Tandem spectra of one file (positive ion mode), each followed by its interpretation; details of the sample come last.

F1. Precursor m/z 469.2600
81.0700|0.468 <C6H9+>
95.0854|0.840 <C7H11+>
104.1069|0.887
107.0854|0.275 <C8H11+>
109.1011|0.617 <C8H13+>
121.1011|0.322 <C9H13+>
123.0439|0.212 <C7H7O2+>
123.1167|0.441 <C9H15+>
135.1167|0.307 <C10H15+>
137.1324|0.402 <C10H17+>
149.1324|0.282 <C11H17+>
163.1480|0.338 <C12H19+>
191.1792|1.000 <C14H23+>
192.1828|0.820
Assignment: Best ion formula, uncertain: C25H41O6S+. Another ion of the same compound would help confirm this. Estimated probability 0.84. RT = 251 s

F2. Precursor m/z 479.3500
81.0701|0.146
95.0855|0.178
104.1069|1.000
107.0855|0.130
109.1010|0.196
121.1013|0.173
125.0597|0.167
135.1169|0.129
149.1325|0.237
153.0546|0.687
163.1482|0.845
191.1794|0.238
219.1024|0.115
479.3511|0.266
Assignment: Fragments with one fitting formula: 163.1482 C12H19+, 149.1325 C11H17+, 135.1169 C10H15+, 125.0597 C7H9O2+, 121.1013 C9H13+, 109.1010 C8H13+, 107.0855 C8H11+, 104.1069 C5H14NO+, 95.0855 C7H11+, 81.0701 C6H9+. Possible markers: 104.1069 (choline). Candidate ion formulas, none certain: C24H51N2O5S+ (score 0.08, explains 100%). RT = 248 s

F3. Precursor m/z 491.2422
69.0702|0.035
81.0699|0.055 <C6H9+>
95.0855|0.058 <C7H11+>
107.0852|0.049 <C8H11+>
109.1013|0.053 <C8H13+>
121.1011|0.051 <C9H13+>
123.1166|0.044 <C9H15+>
135.1167|0.034
149.1319|0.057 <C11H17+>
163.1482|0.098 <C12H19+>
191.1800|0.080 <C14H23+>
393.2763|1.000 <C25H38NaO2+ (H2O4S lost)>
394.2812|0.098
411.2867|0.335 <C25H40NaO3+ (SO3 lost)>
Assignment: Best ion formula, uncertain: C25H40NaO6S+. Estimated probability 0.61. RT = 253 s.
Candidates for C25H40O6S [M+Na]+, with the chance of each: halisulfate 9, CC1CCC2C(=CCCC2(C)C)C1(C)CCC(CCCC1=CC(=O)OC1)COS(=O)(=O)O (0.32) | something else (0.68)

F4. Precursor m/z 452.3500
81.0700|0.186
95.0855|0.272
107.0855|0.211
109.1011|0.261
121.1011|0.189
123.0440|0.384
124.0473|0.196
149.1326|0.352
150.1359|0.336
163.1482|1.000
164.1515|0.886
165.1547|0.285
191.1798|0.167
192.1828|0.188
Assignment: Fragments with one fitting formula: 163.1482 C12H19+, 149.1326 C11H17+, 121.1011 C9H13+, 109.1011 C8H13+, 107.0855 C8H11+, 95.0855 C7H11+, 81.0700 C6H9+. RT = 248 s

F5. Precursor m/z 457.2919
57.0339|0.148 <C3H5O+>
57.0703|0.266 <C4H9+>
69.0702|0.035
71.0858|0.270 <C5H11+>
75.0442|0.377 <C3H7O2+>
85.1012|0.170 <C6H13+>
87.0443|0.049 <C4H7O2+>
97.1014|0.037
98.9841|1.000 <H4O4P+>
116.9949|0.021
155.0109|0.046 <C3H8O5P+>
173.0209|0.560 <C3H10O6P+>
447.3471|0.051
Assignment: Likely the lipid LPG O-15:0 (C21H45O8P, [M+H]+). Estimated probability 0.76. RT = 245 s

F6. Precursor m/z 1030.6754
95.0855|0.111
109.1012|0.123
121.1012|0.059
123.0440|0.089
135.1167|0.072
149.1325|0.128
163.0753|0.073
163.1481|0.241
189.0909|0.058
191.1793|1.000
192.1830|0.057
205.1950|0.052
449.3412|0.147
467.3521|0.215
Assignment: Fragments with one fitting formula: 163.1481 C12H19+, 149.1325 C11H17+, 135.1167 C10H15+, 121.1012 C9H13+, 109.1012 C8H13+, 95.0855 C7H11+. RT = 242 s

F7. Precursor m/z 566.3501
81.0700|0.179 <C6H9+>
95.0854|0.374 <C7H11+>
109.1011|0.442 <C8H13+>
123.0439|1.000 <C7H7O2+>
123.1167|0.264 <C9H15+>
135.1167|0.196 <C10H15+>
137.0596|0.191 <C8H9O2+>
149.0596|0.199 <C9H9O2+>
149.1324|0.433 <C11H17+>
163.0753|0.267 <C10H11O2+>
163.1481|0.869 <C12H19+>
191.1792|0.485 <C14H23+>
205.1950|0.169 <C15H25+>
451.3568|0.344
Assignment: Ion C31H52NO6S+, likely [M+NH4]+ of C31H48O6S; structure open. Another ion of the same compound would help confirm this. Estimated probability 0.87. RT = 253 s

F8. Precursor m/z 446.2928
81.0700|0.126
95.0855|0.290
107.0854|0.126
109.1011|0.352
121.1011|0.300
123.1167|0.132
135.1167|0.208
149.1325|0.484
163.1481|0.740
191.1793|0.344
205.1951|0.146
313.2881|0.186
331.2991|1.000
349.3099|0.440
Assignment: Fragments with one fitting formula: 163.1481 C12H19+, 149.1325 C11H17+, 135.1167 C10H15+, 123.1167 C9H15+, 121.1011 C9H13+, 109.1011 C8H13+, 107.0854 C8H11+, 95.0855 C7H11+, 81.0700 C6H9+. Candidate ion formulas, none certain: C26H41ClN3O+ (score 0.11, explains 96%). RT = 252 s

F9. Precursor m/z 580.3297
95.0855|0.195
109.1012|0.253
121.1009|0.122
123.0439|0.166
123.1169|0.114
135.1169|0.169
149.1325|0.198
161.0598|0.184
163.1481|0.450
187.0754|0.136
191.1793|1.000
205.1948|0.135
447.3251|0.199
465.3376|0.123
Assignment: Fragments with one fitting formula: 163.1481 C12H19+, 149.1325 C11H17+, 135.1169 C10H15+, 123.1169 C9H15+, 121.1009 C9H13+, 109.1012 C8H13+, 95.0855 C7H11+. Candidate ion formulas, none certain: C31H50NO7S+ (score 0.26, explains 95%). RT = 244 s

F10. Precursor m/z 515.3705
81.0700|0.092 <C6H9+>
95.0854|0.208 <C7H11+>
107.0854|0.079 <C8H11+>
109.1011|0.161 <C8H13+>
121.1011|0.106 <C9H13+>
123.1168|0.083 <C9H15+>
135.1167|0.132 <C10H15+>
149.1325|0.206 <C11H17+>
153.0546|0.240 <C8H9O3+>
163.1481|0.297 <C12H19+>
191.1793|1.000 <C14H23+>
192.1826|0.082
193.0859|0.072 <C11H13O3+>
479.3518|0.078 <C32H47O3+ (2 H2O lost)>
Assignment: Best ion formula, uncertain: C32H51O5+. Estimated probability 0.59. RT = 252 s

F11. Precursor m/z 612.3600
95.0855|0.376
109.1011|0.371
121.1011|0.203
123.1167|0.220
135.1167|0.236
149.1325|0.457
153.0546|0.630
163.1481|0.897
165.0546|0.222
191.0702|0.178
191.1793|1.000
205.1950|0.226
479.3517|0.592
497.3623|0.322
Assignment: Fragments with one fitting formula: 163.1481 C12H19+, 149.1325 C11H17+, 135.1167 C10H15+, 123.1167 C9H15+, 121.1011 C9H13+, 109.1011 C8H13+, 95.0855 C7H11+. RT = 252 s

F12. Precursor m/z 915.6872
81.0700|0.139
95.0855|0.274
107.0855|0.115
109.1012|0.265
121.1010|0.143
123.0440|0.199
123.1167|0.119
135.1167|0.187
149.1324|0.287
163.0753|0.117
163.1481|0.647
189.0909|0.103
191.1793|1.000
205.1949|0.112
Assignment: Fragments with one fitting formula: 163.1481 C12H19+, 149.1324 C11H17+, 135.1167 C10H15+, 123.1167 C9H15+, 121.1010 C9H13+, 109.1012 C8H13+, 107.0855 C8H11+, 95.0855 C7H11+, 81.0700 C6H9+. RT = 243 s

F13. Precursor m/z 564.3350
81.0699|0.179 <C6H9+>
95.0854|0.347 <C7H11+>
109.1011|0.472 <C8H13+>
121.1010|0.199 <C9H13+>
123.0439|0.452 <C7H7O2+>
123.1167|0.214 <C9H15+>
135.1167|0.195 <C10H15+>
149.1324|0.403 <C11H17+>
161.0596|0.222 <C10H9O2+>
163.0753|0.325 <C10H11O2+>
163.1480|0.827 <C12H19+>
189.0909|0.283 <C12H13O2+>
191.1792|1.000 <C14H23+>
449.3410|0.448
Assignment: Best ion formula, uncertain: C27H50NO11+. This scan alone may not settle the call. Estimated probability 0.73. RT = 241 s

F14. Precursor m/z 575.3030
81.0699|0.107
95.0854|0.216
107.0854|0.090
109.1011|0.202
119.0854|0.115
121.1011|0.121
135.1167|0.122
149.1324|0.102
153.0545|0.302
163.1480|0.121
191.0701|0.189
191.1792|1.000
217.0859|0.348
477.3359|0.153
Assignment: Candidate ion formulas, none certain: C32H47O7S+ (score 0.58, explains 97%); C28H47O12+ (score 0.18, explains 91%); C26H48NaO12+ (score 0.15, explains 91%). Top candidate: [M+H]+ of C32H46O7S. Under C32H47O7S+: fragment formulas: 477.3359 C32H45O3+, 217.0859 C13H13O3+, 191.1792 C14H23+, 191.0701 C11H11O3+, 163.1480 C12H19+, 153.0545 C8H9O3+, 149.1324 C11H17+, 135.1167 C10H15+, 121.1011 C9H13+, 119.0854 C9H11+, 109.1011 C8H13+, 107.0854 C8H11+, 95.0854 C7H11+, 81.0699 C6H9+. RT = 254 s

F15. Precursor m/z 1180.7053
81.0699|0.079 <C6H9+>
95.0854|0.140 <C7H11+>
109.1011|0.166 <C8H13+>
123.0440|0.157 <C7H7O2+>
123.1167|0.074 <C9H15+>
135.1166|0.075 <C10H15+>
149.1324|0.161 <C11H17+>
163.0753|0.120 <C10H11O2+>
163.1480|0.339 <C12H19+>
189.0909|0.109 <C12H13O2+>
191.1793|1.000 <C14H23+>
192.1828|0.081
449.3410|0.507 <C31H45O2+>
467.3518|0.418 <C31H47O3+>
Assignment: Ion C68H98N3O14+, likely [2M+NH4]+ of C34H47NO7; structure open. Another ion of the same compound would help confirm this. Estimated probability 0.76. RT = 243 s

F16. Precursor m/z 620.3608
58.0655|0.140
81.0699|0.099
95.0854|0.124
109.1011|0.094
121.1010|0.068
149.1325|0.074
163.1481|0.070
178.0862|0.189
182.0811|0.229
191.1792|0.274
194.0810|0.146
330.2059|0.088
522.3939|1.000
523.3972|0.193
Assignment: Best ion formula, uncertain: C30H54NO12+. This scan alone may not settle the call. Much of the strong signal is not assigned to this ion. RT = 254 s

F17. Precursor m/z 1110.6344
95.0854|0.250 <C7H11+>
109.1011|0.339 <C8H13+>
123.0439|0.270 <C7H7O2+>
123.1167|0.138 <C9H15+>
135.1167|0.156 <C10H15+>
149.1324|0.350 <C11H17+>
161.0597|0.136 <C10H9O2+>
163.0753|0.219 <C10H11O2+>
163.1480|0.741 <C12H19+>
189.0908|0.201 <C12H13O2+>
191.1792|1.000 <C14H23+>
205.1950|0.212 <C15H25+>
449.3410|0.517 <C31H45O2+>
467.3518|0.201 <C31H47O3+>
Assignment: Ion C62H96NO12S2+, likely [2M+NH4]+ of C31H46O6S; structure open. Another ion of the same compound would help confirm this. Estimated probability 0.80. RT = 241 s

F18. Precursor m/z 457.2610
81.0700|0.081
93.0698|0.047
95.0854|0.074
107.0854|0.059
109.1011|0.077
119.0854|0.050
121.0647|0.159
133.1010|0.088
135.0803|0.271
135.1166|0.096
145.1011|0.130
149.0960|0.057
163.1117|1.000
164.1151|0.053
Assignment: Candidate ion formulas, none certain: C24H41O6S+ (score 0.82, explains 93%). Under C24H41O6S+: fragment formulas: 163.1117 C11H15O+, 149.0960 C10H13O+, 145.1011 C11H13+, 135.1166 C10H15+, 135.0803 C9H11O+, 133.1010 C10H13+, 121.0647 C8H9O+, 119.0854 C9H11+, 109.1011 C8H13+, 107.0854 C8H11+, 95.0854 C7H11+, 93.0698 C7H9+, 81.0700 C6H9+. RT = 255 s

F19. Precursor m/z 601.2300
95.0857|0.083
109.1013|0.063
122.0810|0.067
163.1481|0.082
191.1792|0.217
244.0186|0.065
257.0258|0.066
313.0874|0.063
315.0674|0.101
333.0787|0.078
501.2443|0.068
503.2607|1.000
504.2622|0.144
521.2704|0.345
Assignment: Fragments with one fitting formula: 163.1481 C12H19+, 122.0810 C4H12NO3+, 109.1013 C8H13+, 95.0857 C7H11+. RT = 243 s

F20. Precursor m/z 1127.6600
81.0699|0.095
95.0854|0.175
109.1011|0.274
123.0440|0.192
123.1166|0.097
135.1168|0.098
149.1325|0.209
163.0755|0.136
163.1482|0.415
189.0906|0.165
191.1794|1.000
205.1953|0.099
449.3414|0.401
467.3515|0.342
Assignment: Fragments with one fitting formula: 163.1482 C12H19+, 149.1325 C11H17+, 135.1168 C10H15+, 123.1166 C9H15+, 109.1011 C8H13+, 95.0854 C7H11+, 81.0699 C6H9+. RT = 245 s

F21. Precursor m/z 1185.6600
95.0854|0.063 <C7H11+>
109.1011|0.115 <C8H13+>
123.0439|0.099 <C7H7O2+>
149.1323|0.058 <C11H17+>
163.0760|0.081 <C10H11O2+>
163.1480|0.180 <C12H19+>
191.1794|0.235 <C14H23+>
192.1827|0.056
449.3414|0.197 <C31H45O2+>
450.3423|0.075
471.3229|1.000
472.3236|0.092
489.3340|0.562
490.3345|0.053
Assignment: Ion C68H94N2NaO14+, likely [2M+Na]+ of C34H47NO7; structure open. Another ion of the same compound would help confirm this. Estimated probability 0.76. RT = 248 s

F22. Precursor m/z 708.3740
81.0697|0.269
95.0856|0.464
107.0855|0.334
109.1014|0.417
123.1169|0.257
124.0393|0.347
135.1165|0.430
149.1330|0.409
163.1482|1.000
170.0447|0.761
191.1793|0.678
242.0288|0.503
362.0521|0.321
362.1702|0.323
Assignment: Candidate ion formulas, none certain: C40H54NO10+ (score 0.63, explains 95%). Top candidate: [M+H]+ of C40H53NO10. Under C40H54NO10+: fragments: 362.0521 C16H12NO9+, 242.0288 C9H8NO7+, 191.1793 C14H23+, 170.0447 C7H8NO4+, 163.1482 C12H19+, 149.1330 C11H17+, 135.1165 C10H15+, 124.0393 C6H6NO2+, 123.1169 C9H15+, 109.1014 C8H13+, 107.0855 C8H11+, 95.0856 C7H11+, 81.0697 C6H9+. RT = 250 s

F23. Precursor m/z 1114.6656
95.0854|0.372 <C7H11+>
109.1011|0.450 <C8H13+>
123.0439|0.921 <C7H7O2+>
123.1166|0.270 <C9H15+>
135.1166|0.178 <C10H15+>
137.0595|0.210 <C8H9O2+>
149.0596|0.214 <C9H9O2+>
149.1324|0.490 <C11H17+>
163.0752|0.332 <C10H11O2+>
163.1480|1.000 <C12H19+>
177.0908|0.187 <C11H13O2+>
191.1791|0.702 <C14H23+>
205.1948|0.245 <C15H25+>
451.3567|0.835 <C31H47O2+>
Assignment: Ion C62H100NO12S2+, likely [2M+NH4]+ of C31H48O6S; structure open. Another ion of the same compound would help confirm this. Estimated probability 0.89. RT = 255 s

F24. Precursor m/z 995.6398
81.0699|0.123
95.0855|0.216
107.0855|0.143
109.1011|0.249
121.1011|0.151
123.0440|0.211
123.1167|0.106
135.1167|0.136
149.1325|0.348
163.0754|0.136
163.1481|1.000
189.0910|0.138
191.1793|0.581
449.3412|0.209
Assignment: Fragments with one fitting formula: 163.1481 C12H19+, 149.1325 C11H17+, 135.1167 C10H15+, 123.1167 C9H15+, 121.1011 C9H13+, 109.1011 C8H13+, 107.0855 C8H11+, 95.0855 C7H11+, 81.0699 C6H9+. RT = 243 s

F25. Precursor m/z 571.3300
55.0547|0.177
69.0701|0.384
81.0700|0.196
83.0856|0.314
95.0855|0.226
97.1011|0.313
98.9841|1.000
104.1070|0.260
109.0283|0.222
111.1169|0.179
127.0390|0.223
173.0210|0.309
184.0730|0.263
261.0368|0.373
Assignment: Fragments with one fitting formula: 127.0390 C6H7O3+, 111.1169 C8H15+, 104.1070 C5H14NO+, 97.1011 C7H13+, 95.0855 C7H11+, 83.0856 C6H11+, 81.0700 C6H9+, 69.0701 C5H9+, 55.0547 C4H7+. Possible markers: 104.1070 (choline). RT = 249 s

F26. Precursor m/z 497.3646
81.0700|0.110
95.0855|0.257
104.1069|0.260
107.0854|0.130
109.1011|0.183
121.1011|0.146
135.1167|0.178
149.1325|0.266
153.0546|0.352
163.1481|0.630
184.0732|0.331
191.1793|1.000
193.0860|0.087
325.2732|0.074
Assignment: Fragments with one fitting formula: 163.1481 C12H19+, 153.0546 C8H9O3+, 149.1325 C11H17+, 135.1167 C10H15+, 121.1011 C9H13+, 109.1011 C8H13+, 107.0854 C8H11+, 104.1069 C5H14NO+, 95.0855 C7H11+, 81.0700 C6H9+. Possible markers: 104.1069 (choline). RT = 251 s

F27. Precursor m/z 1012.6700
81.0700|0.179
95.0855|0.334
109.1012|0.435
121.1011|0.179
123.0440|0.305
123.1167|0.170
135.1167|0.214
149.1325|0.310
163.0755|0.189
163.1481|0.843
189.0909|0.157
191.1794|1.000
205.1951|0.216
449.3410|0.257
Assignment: Fragments with one fitting formula: 163.1481 C12H19+, 149.1325 C11H17+, 135.1167 C10H15+, 123.1167 C9H15+, 121.1011 C9H13+, 109.1012 C8H13+, 95.0855 C7H11+, 81.0700 C6H9+. RT = 243 s

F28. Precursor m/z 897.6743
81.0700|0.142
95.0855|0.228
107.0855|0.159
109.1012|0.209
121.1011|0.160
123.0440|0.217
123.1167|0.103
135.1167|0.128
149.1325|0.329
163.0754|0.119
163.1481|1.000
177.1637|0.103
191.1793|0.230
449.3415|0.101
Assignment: Fragments with one fitting formula: 163.1481 C12H19+, 149.1325 C11H17+, 135.1167 C10H15+, 123.1167 C9H15+, 121.1011 C9H13+, 109.1012 C8H13+, 107.0855 C8H11+, 95.0855 C7H11+, 81.0700 C6H9+. RT = 241 s

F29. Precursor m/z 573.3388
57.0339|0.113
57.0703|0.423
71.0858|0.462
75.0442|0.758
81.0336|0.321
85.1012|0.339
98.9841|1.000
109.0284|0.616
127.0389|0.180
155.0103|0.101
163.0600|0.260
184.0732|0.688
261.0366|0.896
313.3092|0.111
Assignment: Candidate ion formulas, none certain: C26H54O11P+ (score 0.72, explains 98%); C31H50NaO8+ (score 0.26, explains 98%). Top candidate: [M+H]+ of C26H53O11P. Under C26H54O11P+: peaks explained: 313.3092 C20H41O2+, 261.0366 C6H14O9P+, 163.0600 C6H11O5+, 155.0103 C3H8O5P+, 127.0389 C6H7O3+, 109.0284 C6H5O2+, 98.9841 H4O4P+, 85.1012 C6H13+, 81.0336 C5H5O+, 75.0442 C3H7O2+, 71.0858 C5H11+, 57.0703 C4H9+, 57.0339 C3H5O+. RT = 253 s

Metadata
Source given for the study: environmental samples
Mass spectrometer: Q Exactive
Preparation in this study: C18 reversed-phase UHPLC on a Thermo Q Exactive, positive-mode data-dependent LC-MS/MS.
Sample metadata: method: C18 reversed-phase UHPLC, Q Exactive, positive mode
Data set: EMP 500 Metabolomics
Keywords: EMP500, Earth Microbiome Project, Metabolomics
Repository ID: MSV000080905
